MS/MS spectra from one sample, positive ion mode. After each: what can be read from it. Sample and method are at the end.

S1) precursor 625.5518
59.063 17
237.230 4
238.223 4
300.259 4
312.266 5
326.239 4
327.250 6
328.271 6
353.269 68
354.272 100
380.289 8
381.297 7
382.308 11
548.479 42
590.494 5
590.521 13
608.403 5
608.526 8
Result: Best ion formula, uncertain: C37H73N2O5+. This ion alone may not settle the call. RT 7.5 min.

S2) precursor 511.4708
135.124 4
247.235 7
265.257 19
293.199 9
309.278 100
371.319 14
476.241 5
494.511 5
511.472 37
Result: Best ion formula, uncertain: C32H63O4+. This ion alone may not settle the call. Confidence 0.54. RT 7.6 min.
Assigned peaks: 309.278 C20H37O2+; 511.472 precursor

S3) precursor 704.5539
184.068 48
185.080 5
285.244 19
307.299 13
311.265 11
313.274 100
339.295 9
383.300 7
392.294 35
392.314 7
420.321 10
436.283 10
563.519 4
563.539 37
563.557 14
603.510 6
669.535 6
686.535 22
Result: Best ion formula, uncertain: C39H79NO7P+. A better scan would help confirm this. Confidence 0.84. RT 7.6 min.
Assigned peaks: 185.080 C9H13O4+; 285.244 C20H31N+•; 307.299 C21H39O+; 313.274 C19H37O3+; 392.294 C20H43NO4P+; 420.321 C22H47NO4P+; 436.283 C21H43NO6P+; 563.539 C37H71O3+; 603.510 C35H72O5P+

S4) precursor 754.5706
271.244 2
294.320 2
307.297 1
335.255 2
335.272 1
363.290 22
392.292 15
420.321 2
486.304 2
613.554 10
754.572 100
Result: Tentatively the lipid PE O-38:4 (C43H80NO7P, [M+H]+). Confidence 0.59. RT 7.7 min.
Assigned peaks: 363.290 C23H39O3+; 420.321 C22H47NO4P+; 613.554 C41H73O3+; 754.572 precursor

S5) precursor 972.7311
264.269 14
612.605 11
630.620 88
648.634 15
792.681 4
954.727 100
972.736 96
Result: Tentatively the lipid Hex2Cer 42:2;O2 (C54H101NO13, [M+H]+). Confidence 0.58. RT 7.7 min.
Assigned peaks: 264.269 C18H34N+; 612.605 C42H78NO+; 630.620 C42H80NO2+; 954.727 C54H100NO12+ (H2O lost); 972.736 precursor

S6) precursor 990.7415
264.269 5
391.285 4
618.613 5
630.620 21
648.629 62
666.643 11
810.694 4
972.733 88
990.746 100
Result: Mass differences fit H2O to 972.733. No formula scored well. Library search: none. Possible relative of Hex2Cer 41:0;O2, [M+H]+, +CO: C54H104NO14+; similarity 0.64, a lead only. RT 8.0 min.

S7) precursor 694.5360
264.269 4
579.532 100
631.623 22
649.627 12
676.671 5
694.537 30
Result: Reads as inorganic or metal-containing ion. Confidence 0.80. RT 8.4 min.

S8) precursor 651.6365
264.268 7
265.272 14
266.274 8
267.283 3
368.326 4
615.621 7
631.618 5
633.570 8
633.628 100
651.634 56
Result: Mass differences fit H2O to 633.628. Candidate ion formulas, none certain: C41H83N2O3+ 0.81. The first would be C41H82N2O3 as [M+H]+. Assuming C41H83N2O3+: main product ions: 633.628 C41H81N2O2+, 615.621 C41H79N2O+, 264.268 C18H34N+. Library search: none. RT 8.5 min.

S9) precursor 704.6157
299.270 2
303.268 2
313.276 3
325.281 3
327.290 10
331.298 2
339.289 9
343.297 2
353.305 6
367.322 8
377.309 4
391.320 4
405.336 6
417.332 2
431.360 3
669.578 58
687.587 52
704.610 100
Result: Mass differences fit NH3 to 687.587, H2O + NH3 to 669.578. No formula scored well. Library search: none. RT 8.5 min.

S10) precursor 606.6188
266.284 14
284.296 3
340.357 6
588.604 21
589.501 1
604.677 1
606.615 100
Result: Ion formula C40H80NO2+; adduct and structure open. Likely class: Sphingolipids. Confidence 1.00. RT 8.6 min.
Assigned peaks: 266.284 C18H36N+; 284.296 C18H38NO+; 340.357 C22H46NO+; 606.615 precursor
Chance of each structure for C40H79NO2 [M+H]+: 0.43 N-[(E,2S,3R)-3-hydroxyoctadec-4-en-2-yl]docosanamide, CCCCCCCCCCCCCC=CC(O)C(C)NC(=O)CCCCCCCCCCCCCCCCCCCCC; 0.03 CCCCCCCCCCCCCC=CC(O)CCNC(=O)CCCCCCCCCCCCCCCCCCCCC (in silico); 0.03 CCCCCCCCCCCCCC=CCC(CO)NC(=O)CCCCCCCCCCCCCCCCCCCCC (in silico); 0.51 other

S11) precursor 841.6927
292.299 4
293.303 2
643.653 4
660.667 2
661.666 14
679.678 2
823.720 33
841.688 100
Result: Best ion formula, uncertain: C51H94NaO7+. This ion alone may not settle the call. RT 8.7 min.

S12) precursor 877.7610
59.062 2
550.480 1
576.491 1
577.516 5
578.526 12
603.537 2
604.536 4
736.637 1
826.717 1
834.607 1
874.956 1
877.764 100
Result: Best ion formula, uncertain: C53H101N2O7+. This ion alone may not settle the call. Confidence 0.70. RT 8.8 min.
Assigned peaks: 550.480 C34H64NO4+; 603.537 C39H71O4+; 877.764 precursor

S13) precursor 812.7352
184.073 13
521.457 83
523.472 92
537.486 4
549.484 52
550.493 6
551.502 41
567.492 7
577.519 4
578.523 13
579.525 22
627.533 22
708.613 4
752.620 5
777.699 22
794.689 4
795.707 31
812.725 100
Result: Best ion formula, uncertain: C49H98NO7+. Confidence 0.51. RT 9.0 min.
Assigned peaks: 184.073 C9H12O4+•; 523.472 C33H63O4+; 537.486 C34H65O4+; 551.502 C35H67O4+; 777.699 C49H93O6+ (H2O + NH3 lost); 795.707 C49H95O7+ (NH3 lost); 812.725 precursor

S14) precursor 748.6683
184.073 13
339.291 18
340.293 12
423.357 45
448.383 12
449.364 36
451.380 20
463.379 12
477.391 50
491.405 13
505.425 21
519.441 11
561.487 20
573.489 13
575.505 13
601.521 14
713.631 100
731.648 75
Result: Mass differences fit H2O + NH3 to 713.631. No formula scored well. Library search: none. RT 9.1 min.

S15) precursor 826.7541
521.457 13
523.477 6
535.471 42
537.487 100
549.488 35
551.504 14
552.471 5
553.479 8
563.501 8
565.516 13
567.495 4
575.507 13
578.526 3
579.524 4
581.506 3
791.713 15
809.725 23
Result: Best ion formula, uncertain: C50H100NO7+. A better scan would help confirm this. Confidence 0.58. RT 9.2 min.
Assigned peaks: 537.487 C34H65O4+; 551.504 C35H67O4+; 553.479 C34H65O5+; 565.516 C36H69O4+; 791.713 C50H95O6+ (H2O + NH3 lost); 809.725 C50H97O7+ (NH3 lost)

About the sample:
Species: Homo sapiens
Study design: Lipidomics of HuH-7_Lok liver cell lines with stable overexpression or shRNA knockdown of NAFLD-associated genes such as PNPLA3, GCKR, PPP1R3B and TM6SF2. All cells were loaded with oleate-BSA before collection. The design compares modified lines with vector or non-targeting controls.
Strain: HuH-7_Lok
Dose: 200 µM oleate for 24 h
Material: HuH-7_Lok liver cell line cells
Medium: delipidated serum DMEM
Treatment: BSA-oleate
Genotype: TM6SF2 knockdown (shRNA)
Study: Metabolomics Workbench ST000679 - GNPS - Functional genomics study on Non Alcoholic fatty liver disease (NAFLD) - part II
